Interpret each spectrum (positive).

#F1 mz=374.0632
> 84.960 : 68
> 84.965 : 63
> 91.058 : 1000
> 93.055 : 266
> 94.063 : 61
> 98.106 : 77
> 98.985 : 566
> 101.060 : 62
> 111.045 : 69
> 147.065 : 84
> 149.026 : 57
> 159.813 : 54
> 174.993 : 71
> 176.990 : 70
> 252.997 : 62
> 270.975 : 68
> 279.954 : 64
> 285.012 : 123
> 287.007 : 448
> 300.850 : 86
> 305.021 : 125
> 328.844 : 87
Low-mass fragments fit 111.045 C6H7O2+, 101.060 C5H9O2+, 93.055 C3H9O3+. RT 0.2 min.

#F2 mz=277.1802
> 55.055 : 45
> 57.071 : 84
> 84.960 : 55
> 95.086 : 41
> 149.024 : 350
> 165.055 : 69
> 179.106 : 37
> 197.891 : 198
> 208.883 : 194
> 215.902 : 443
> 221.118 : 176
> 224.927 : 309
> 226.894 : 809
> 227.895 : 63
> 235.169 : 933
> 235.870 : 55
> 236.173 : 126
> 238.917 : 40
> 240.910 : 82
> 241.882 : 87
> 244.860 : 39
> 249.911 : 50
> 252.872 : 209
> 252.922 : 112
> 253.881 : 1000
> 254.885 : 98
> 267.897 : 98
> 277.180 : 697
Losses from the precursor: C2H2O to 235.169, C4H8 to 221.118. Assigned ions: 235.169 C15H23O2+, 221.118 C13H17O3+, 165.055 C9H9O3+, 149.024 C8H5O3+, 57.071 C4H9+, 55.055 C4H7+. Tentative composition C17H25O3+. Much of the strong signal is not assigned to this ion. RT 0.4 min.

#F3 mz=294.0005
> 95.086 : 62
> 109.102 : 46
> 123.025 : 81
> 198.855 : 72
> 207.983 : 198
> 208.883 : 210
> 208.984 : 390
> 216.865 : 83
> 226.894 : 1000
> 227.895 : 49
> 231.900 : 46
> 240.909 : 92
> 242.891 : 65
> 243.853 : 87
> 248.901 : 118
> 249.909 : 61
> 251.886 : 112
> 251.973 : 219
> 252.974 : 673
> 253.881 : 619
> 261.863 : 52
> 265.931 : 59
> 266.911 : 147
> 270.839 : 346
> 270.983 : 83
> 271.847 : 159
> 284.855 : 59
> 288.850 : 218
Reads as inorganic or metal-containing ion. RT 0.4 min.

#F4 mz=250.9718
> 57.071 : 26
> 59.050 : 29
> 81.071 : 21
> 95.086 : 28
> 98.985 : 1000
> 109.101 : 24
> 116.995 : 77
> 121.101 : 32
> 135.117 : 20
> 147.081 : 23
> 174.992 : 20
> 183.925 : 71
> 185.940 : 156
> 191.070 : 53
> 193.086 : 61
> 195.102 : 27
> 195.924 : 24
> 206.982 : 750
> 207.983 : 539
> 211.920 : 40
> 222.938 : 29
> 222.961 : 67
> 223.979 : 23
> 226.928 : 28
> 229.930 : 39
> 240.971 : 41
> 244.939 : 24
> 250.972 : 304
Reads as inorganic or metal-containing ion. RT 0.4 min.

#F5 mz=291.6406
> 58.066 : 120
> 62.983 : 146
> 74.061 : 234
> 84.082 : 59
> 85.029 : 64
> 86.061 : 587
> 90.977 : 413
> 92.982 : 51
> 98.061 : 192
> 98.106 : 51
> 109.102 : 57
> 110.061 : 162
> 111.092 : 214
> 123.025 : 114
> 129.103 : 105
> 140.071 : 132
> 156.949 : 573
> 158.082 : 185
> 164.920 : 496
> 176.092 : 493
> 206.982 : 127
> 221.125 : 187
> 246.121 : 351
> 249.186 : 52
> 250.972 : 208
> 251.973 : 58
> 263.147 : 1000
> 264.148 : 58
Low-mass fragments fit 86.061 C4H8NO+, 85.029 C4H5O2+, 84.082 C5H10N+, 74.061 C3H8NO+. RT 0.6 min.

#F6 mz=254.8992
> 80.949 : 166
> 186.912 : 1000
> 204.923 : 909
Reads as inorganic or metal-containing ion. RT 0.6 min.

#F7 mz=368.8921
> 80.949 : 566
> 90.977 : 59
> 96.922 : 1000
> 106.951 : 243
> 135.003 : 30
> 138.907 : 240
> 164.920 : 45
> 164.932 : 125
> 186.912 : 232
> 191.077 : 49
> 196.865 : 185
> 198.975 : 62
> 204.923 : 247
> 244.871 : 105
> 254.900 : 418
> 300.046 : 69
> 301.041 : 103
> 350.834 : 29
Reads as inorganic or metal-containing ion. RT 0.6 min.

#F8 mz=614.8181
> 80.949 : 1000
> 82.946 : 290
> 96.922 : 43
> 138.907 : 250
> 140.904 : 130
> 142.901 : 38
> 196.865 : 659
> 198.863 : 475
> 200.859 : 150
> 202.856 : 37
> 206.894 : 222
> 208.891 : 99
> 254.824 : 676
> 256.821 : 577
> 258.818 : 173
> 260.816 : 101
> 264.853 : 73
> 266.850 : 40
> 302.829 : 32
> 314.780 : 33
Reads as inorganic or metal-containing ion. RT 0.6 min.

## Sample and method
Acquired on: Q Exactive Plus
Run type: pooled QC
Data set: Integrated non-targeted lipidomics and metabolomics analyses for fluctuations of neonicotinoids imidacloprid and acetamiprid on Neuro-2a cells
MassIVE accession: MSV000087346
